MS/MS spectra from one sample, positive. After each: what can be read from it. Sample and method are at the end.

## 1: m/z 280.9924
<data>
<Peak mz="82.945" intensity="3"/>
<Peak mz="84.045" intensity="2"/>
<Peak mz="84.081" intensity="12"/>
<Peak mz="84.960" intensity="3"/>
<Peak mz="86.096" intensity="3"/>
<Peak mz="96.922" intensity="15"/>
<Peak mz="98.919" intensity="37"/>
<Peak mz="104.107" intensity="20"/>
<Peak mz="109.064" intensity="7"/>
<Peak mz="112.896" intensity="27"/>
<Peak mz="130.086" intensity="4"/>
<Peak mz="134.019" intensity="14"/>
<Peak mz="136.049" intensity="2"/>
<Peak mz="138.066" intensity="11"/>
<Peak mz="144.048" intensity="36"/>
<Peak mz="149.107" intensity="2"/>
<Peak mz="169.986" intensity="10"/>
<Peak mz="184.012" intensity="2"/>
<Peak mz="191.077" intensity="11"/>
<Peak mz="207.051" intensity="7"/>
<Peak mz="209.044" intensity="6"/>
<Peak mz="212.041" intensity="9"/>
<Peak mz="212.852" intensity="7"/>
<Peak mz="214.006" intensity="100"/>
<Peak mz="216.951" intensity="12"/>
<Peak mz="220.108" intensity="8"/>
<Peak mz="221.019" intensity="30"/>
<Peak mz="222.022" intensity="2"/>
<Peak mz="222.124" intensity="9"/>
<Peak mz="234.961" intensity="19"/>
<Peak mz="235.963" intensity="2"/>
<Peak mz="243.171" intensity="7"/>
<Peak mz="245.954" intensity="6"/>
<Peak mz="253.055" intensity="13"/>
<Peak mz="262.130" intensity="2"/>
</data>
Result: Formula: undetermined. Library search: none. tR 14 s.

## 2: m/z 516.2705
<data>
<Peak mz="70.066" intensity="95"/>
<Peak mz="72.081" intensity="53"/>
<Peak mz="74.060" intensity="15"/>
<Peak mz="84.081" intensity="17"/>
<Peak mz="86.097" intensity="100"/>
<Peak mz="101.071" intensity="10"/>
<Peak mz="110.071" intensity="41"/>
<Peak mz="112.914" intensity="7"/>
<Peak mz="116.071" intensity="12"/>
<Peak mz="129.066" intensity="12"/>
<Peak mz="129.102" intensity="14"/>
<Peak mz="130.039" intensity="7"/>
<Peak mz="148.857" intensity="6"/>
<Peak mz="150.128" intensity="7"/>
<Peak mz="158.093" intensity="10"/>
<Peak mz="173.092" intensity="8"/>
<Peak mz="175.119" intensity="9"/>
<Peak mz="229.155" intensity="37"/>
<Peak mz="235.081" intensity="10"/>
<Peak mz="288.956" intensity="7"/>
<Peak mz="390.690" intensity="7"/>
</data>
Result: Fragments with one fitting formula: 173.092 C7H13N2O3+, 150.128 C10H16N+, 129.102 C6H13N2O+, 129.066 C5H9N2O2+, 116.071 C5H10NO2+, 110.071 C5H8N3+, 101.071 C4H9N2O+, 86.097 C5H12N+, 84.081 C5H10N+, 74.060 C3H8NO+, 72.081 C4H10N+, 70.066 C4H8N+. Often a marker: 110.071 (histidine immonium), 86.097 (leucine or isoleucine immonium), 84.081 (lysine or pipecolate immonium); isomers are possible. Tentative formulas, best first: C27H38N3O7+ (84% of fragment height). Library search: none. tR 126 s.

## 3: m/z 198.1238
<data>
<Peak mz="58.066" intensity="16" annotation="C3H8N+"/>
<Peak mz="70.065" intensity="18" annotation="C4H8N+"/>
<Peak mz="74.072" intensity="28"/>
<Peak mz="74.097" intensity="3" annotation="C4H12N+"/>
<Peak mz="81.046" intensity="3"/>
<Peak mz="82.967" intensity="4"/>
<Peak mz="84.081" intensity="8" annotation="C5H10N+"/>
<Peak mz="89.099" intensity="4"/>
<Peak mz="97.065" intensity="5" annotation="C6H9O+"/>
<Peak mz="110.072" intensity="5" annotation="C5H8N3+ loss of C4H8O2"/>
<Peak mz="110.096" intensity="7" annotation="C7H12N+ loss of C2H4N2O2"/>
<Peak mz="112.051" intensity="7" annotation="C4H6N3O+ loss of C5H10O"/>
<Peak mz="112.075" intensity="4" annotation="C6H10NO+ loss of C3H6N2O"/>
<Peak mz="112.087" intensity="5" annotation="C5H10N3+ loss of C4H6O2"/>
<Peak mz="112.137" intensity="4"/>
<Peak mz="114.066" intensity="4" annotation="C4H8N3O+ loss of C5H8O"/>
<Peak mz="120.146" intensity="4"/>
<Peak mz="124.075" intensity="5" annotation="C7H10NO+ loss of C2H6N2O"/>
<Peak mz="125.003" intensity="15"/>
<Peak mz="126.955" intensity="8"/>
<Peak mz="128.107" intensity="32" annotation="C7H14NO+ loss of C2H2N2O"/>
<Peak mz="136.076" intensity="4" annotation="C8H10NO+ loss of CH6N2O"/>
<Peak mz="138.091" intensity="15" annotation="C8H12NO+ loss of CH4N2O"/>
<Peak mz="153.103" intensity="7" annotation="C8H13N2O+ loss of CH3NO"/>
<Peak mz="156.102" intensity="8" annotation="C8H14NO2+ loss of CH2N2"/>
<Peak mz="166.086" intensity="5"/>
<Peak mz="174.985" intensity="24"/>
<Peak mz="180.065" intensity="37"/>
<Peak mz="180.114" intensity="8" annotation="C9H14N3O+ loss of H2O"/>
<Peak mz="182.045" intensity="24"/>
<Peak mz="198.125" intensity="100" annotation="C9H16N3O2+ precursor"/>
</data>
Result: Likely formula C9H15N3O2 ([M+H]+, ion C9H16N3O2+). tR 45 s.
Ranked candidates: 7% Dulcin, CCOc1ccc(NC(N)=O)cc1 as [M+NH4]+ | 4% 2-amino-9-methyl-1-oxa-3,9-diazaspiro[4.6]undec-2-en-4-one, CN1CCCC2(CC1)OC(N)=NC2=O as [M+H]+ | 89% something else

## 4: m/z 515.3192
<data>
<Peak mz="52.014" intensity="3"/>
<Peak mz="70.065" intensity="36" annotation="C4H8N+"/>
<Peak mz="72.081" intensity="100" annotation="C4H10N+"/>
<Peak mz="84.081" intensity="7" annotation="C5H10N+"/>
<Peak mz="86.096" intensity="27" annotation="C5H12N+"/>
<Peak mz="90.080" intensity="4"/>
<Peak mz="102.055" intensity="4" annotation="C4H8NO2+"/>
<Peak mz="110.071" intensity="15" annotation="C5H8N3+"/>
<Peak mz="129.065" intensity="4"/>
<Peak mz="129.102" intensity="20" annotation="C6H13N2O+"/>
<Peak mz="136.076" intensity="4" annotation="C8H10NO+"/>
<Peak mz="157.098" intensity="8" annotation="C7H13N2O2+"/>
<Peak mz="171.149" intensity="35" annotation="C9H19N2O+"/>
<Peak mz="183.113" intensity="7" annotation="C9H15N2O2+"/>
<Peak mz="187.108" intensity="6" annotation="C8H15N2O3+"/>
<Peak mz="189.124" intensity="6" annotation="C8H17N2O3+"/>
<Peak mz="199.144" intensity="26" annotation="C10H19N2O2+"/>
<Peak mz="218.170" intensity="4"/>
<Peak mz="228.135" intensity="31" annotation="C10H18N3O3+"/>
<Peak mz="270.183" intensity="4"/>
<Peak mz="299.206" intensity="5"/>
<Peak mz="317.183" intensity="6"/>
<Peak mz="327.203" intensity="22" annotation="C15H27N4O4+"/>
<Peak mz="338.956" intensity="4"/>
<Peak mz="426.272" intensity="8" annotation="C20H36N5O5+ loss of C3H7NO2"/>
</data>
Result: Likely formula C23H42N6O7 ([M+H]+, ion C23H43N6O7+). Class: Carboxylic acids and derivatives. tR 120 s.
Ranked candidates for C23H42N6O7 [M+H]+: 13% CC(NC(=O)C(NC(=O)C(C)NC(=O)CNC(=O)C(NC(=O)C(N)C(C)C)C(C)C)C(C)C)C(=O)O (in silico) | 87% something else

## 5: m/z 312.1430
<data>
<Peak mz="56.050" intensity="4"/>
<Peak mz="72.081" intensity="3"/>
<Peak mz="84.081" intensity="14" annotation="C5H10N+"/>
<Peak mz="86.097" intensity="16" annotation="C5H12N+"/>
<Peak mz="91.054" intensity="3"/>
<Peak mz="91.124" intensity="2"/>
<Peak mz="104.053" intensity="4"/>
<Peak mz="107.050" intensity="5" annotation="C7H7O+"/>
<Peak mz="114.098" intensity="3"/>
<Peak mz="120.081" intensity="21" annotation="C8H10N+"/>
<Peak mz="124.076" intensity="100" annotation="C7H10NO+"/>
<Peak mz="130.065" intensity="2"/>
<Peak mz="138.092" intensity="21" annotation="C8H12NO+"/>
<Peak mz="166.087" intensity="25" annotation="C9H12NO2+"/>
<Peak mz="192.179" intensity="3"/>
<Peak mz="192.910" intensity="3"/>
<Peak mz="194.118" intensity="6" annotation="C11H16NO2+"/>
<Peak mz="206.119" intensity="5"/>
<Peak mz="220.906" intensity="3"/>
<Peak mz="229.050" intensity="4"/>
<Peak mz="229.074" intensity="5"/>
<Peak mz="234.114" intensity="13"/>
<Peak mz="248.127" intensity="3"/>
<Peak mz="248.901" intensity="6"/>
<Peak mz="276.123" intensity="6" annotation="C15H18NO4+ loss of 2 H2O"/>
<Peak mz="289.097" intensity="3"/>
<Peak mz="293.136" intensity="4"/>
<Peak mz="294.134" intensity="12" annotation="C15H20NO5+ loss of H2O"/>
<Peak mz="312.145" intensity="23" annotation="C15H22NO6+ precursor"/>
</data>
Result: Likely formula C15H21NO6 ([M+H]+, ion C15H22NO6+). tR 189 s.

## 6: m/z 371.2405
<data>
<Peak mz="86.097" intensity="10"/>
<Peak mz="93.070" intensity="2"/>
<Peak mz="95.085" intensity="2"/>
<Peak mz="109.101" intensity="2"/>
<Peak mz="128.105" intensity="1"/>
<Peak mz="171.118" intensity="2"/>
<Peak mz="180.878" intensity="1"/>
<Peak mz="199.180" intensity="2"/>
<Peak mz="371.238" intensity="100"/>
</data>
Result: Fragments with one fitting formula: 171.118 C13H15+, 109.101 C8H13+, 95.085 C7H11+, 93.070 C7H9+, 86.097 C5H12N+. Often a marker: 86.097 (leucine or isoleucine immonium); isomers are possible. Formula: undetermined. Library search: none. tR 228 s.

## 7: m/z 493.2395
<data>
<Peak mz="70.066" intensity="8" annotation="C4H8N+"/>
<Peak mz="72.081" intensity="4" annotation="C4H10N+"/>
<Peak mz="81.055" intensity="4"/>
<Peak mz="84.081" intensity="15" annotation="C5H10N+"/>
<Peak mz="86.097" intensity="37" annotation="C5H12N+"/>
<Peak mz="92.004" intensity="4"/>
<Peak mz="110.071" intensity="7" annotation="C5H8N3+"/>
<Peak mz="120.081" intensity="6" annotation="C8H10N+"/>
<Peak mz="129.102" intensity="15" annotation="C6H13N2O+"/>
<Peak mz="130.086" intensity="7" annotation="C6H12NO2+"/>
<Peak mz="132.102" intensity="4" annotation="C6H14NO2+"/>
<Peak mz="147.113" intensity="14" annotation="C6H15N2O2+"/>
<Peak mz="157.133" intensity="4" annotation="C8H17N2O+"/>
<Peak mz="277.125" intensity="6"/>
<Peak mz="289.083" intensity="4"/>
<Peak mz="305.121" intensity="4"/>
<Peak mz="323.133" intensity="47" annotation="C12H20N4NaO5+"/>
<Peak mz="348.164" intensity="6" annotation="C14H23N5NaO4+"/>
<Peak mz="394.170" intensity="66" annotation="C15H25N5NaO6+ loss of C5H9NO"/>
<Peak mz="395.174" intensity="7"/>
<Peak mz="493.238" intensity="100" annotation="C20H34N6NaO7+ precursor"/>
</data>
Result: Tentative composition C20H34N6NaO7+. This ion alone may not settle the call. tR 37 s.

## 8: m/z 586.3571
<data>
<Peak mz="60.045" intensity="5" annotation="C2H6NO+"/>
<Peak mz="70.065" intensity="39" annotation="C4H8N+"/>
<Peak mz="72.081" intensity="100" annotation="C4H10N+"/>
<Peak mz="84.081" intensity="16" annotation="C5H10N+"/>
<Peak mz="86.097" intensity="42" annotation="C5H12N+"/>
<Peak mz="105.066" intensity="7" annotation="C3H9N2O2+"/>
<Peak mz="110.071" intensity="17" annotation="C5H8N3+"/>
<Peak mz="129.102" intensity="19" annotation="C6H13N2O+"/>
<Peak mz="130.087" intensity="5" annotation="C6H12NO2+"/>
<Peak mz="136.075" intensity="4" annotation="C8H10NO+"/>
<Peak mz="143.119" intensity="4" annotation="C7H15N2O+"/>
<Peak mz="147.113" intensity="6" annotation="C6H15N2O2+"/>
<Peak mz="161.093" intensity="15" annotation="C6H13N2O3+"/>
<Peak mz="171.113" intensity="8" annotation="C8H15N2O2+"/>
<Peak mz="171.149" intensity="27" annotation="C9H19N2O+"/>
<Peak mz="179.053" intensity="4"/>
<Peak mz="187.108" intensity="4" annotation="C8H15N2O3+"/>
<Peak mz="199.144" intensity="25" annotation="C10H19N2O2+"/>
<Peak mz="207.931" intensity="5"/>
<Peak mz="228.134" intensity="32" annotation="C10H18N3O3+"/>
<Peak mz="299.173" intensity="5"/>
<Peak mz="299.207" intensity="6"/>
<Peak mz="327.201" intensity="27" annotation="C14H31O8+"/>
<Peak mz="384.043" intensity="4"/>
<Peak mz="426.270" intensity="7" annotation="C20H36N5O5+"/>
<Peak mz="571.301" intensity="5"/>
</data>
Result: Tentative composition C26H48N7O8+. tR 135 s.

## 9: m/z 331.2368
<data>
<Peak mz="60.045" intensity="6" annotation="C2H6NO+"/>
<Peak mz="67.055" intensity="6" annotation="C5H7+"/>
<Peak mz="81.070" intensity="8" annotation="C6H9+"/>
<Peak mz="90.977" intensity="6"/>
<Peak mz="93.070" intensity="6" annotation="C7H9+"/>
<Peak mz="95.086" intensity="10" annotation="C7H11+"/>
<Peak mz="109.101" intensity="7" annotation="C8H13+"/>
<Peak mz="130.065" intensity="100" annotation="C9H8N+"/>
<Peak mz="149.060" intensity="42" annotation="C9H9O2+"/>
<Peak mz="156.081" intensity="81" annotation="C11H10N+"/>
<Peak mz="174.092" intensity="52" annotation="C11H12NO+"/>
<Peak mz="191.118" intensity="43" annotation="C11H15N2O+"/>
<Peak mz="260.865" intensity="7"/>
<Peak mz="313.227" intensity="13" annotation="C20H29N2O+ loss of H2O"/>
<Peak mz="324.676" intensity="8"/>
</data>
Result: Tentative composition C20H31N2O2+. tR 330 s.

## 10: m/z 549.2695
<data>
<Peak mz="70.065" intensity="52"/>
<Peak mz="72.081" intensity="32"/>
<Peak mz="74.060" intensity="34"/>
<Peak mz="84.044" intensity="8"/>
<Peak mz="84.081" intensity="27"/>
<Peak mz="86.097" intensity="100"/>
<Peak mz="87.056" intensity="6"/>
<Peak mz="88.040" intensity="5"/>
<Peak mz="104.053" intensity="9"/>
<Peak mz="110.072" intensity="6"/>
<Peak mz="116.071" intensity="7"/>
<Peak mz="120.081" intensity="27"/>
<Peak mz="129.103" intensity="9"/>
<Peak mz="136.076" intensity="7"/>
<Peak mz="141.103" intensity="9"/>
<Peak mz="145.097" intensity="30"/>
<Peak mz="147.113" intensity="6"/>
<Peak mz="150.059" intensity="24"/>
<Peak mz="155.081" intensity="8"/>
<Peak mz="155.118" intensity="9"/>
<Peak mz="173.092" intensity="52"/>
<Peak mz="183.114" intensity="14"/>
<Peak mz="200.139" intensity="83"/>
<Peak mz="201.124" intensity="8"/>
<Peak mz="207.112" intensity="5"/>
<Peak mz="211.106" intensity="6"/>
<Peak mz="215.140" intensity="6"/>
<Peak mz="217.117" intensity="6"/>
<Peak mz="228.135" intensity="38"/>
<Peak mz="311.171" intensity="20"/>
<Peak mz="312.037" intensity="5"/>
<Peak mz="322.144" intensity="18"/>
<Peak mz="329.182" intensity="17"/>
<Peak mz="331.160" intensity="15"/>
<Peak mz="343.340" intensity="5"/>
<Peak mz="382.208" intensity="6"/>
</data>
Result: Fragments with one fitting formula: 173.092 C7H13N2O3+, 155.118 C8H15N2O+, 155.081 C7H11N2O2+, 147.113 C6H15N2O2+, 145.097 C6H13N2O2+, 141.103 C7H13N2O+, 136.076 C8H10NO+, 129.103 C6H13N2O+, 120.081 C8H10N+, 116.071 C5H10NO2+, 110.072 C5H8N3+, 88.040 C3H6NO2+, 87.056 C3H7N2O+, 86.097 C5H12N+, 84.081 C5H10N+, 84.044 C4H6NO+, 74.060 C3H8NO+, 72.081 C4H10N+, 70.065 C4H8N+. Often a marker: 120.081 (phenylalanine immonium), 86.097 (leucine or isoleucine immonium), 84.081 (lysine or pipecolate immonium); isomers are possible. Formula: undetermined. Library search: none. tR 145 s.

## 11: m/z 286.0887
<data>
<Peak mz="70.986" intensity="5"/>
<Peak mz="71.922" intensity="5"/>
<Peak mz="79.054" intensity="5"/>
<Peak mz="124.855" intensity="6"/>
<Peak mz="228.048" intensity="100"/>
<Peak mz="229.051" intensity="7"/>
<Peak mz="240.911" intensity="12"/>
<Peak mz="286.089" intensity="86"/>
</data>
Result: Fragments with one fitting formula: 79.054 C6H7+. Tentative formulas, best first: C16H16NO2S+ (49% of fragment height). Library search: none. tR 325 s.
